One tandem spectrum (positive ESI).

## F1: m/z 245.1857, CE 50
58.0651=3.8 68.0493=7.6[C4H6N+] 69.0699=7.3[C5H9+] 70.0650=37.4[C4H8N+] 71.0492=4.5[C4H7O+] 86.0599=35.7[C4H8NO+] 86.0963=100.0[C5H12N+] 116.0710=3.9
Ion C12H25N2O3+, likely [M+H]+ of C12H24N2O3; structure open. (p = 0.85). Retention time: 6.7 min.

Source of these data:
Mass spectrometer: Thermo Orbitrap Exploris 240
Run type: pooled QC
Run details: material: Bacterial cells
Title: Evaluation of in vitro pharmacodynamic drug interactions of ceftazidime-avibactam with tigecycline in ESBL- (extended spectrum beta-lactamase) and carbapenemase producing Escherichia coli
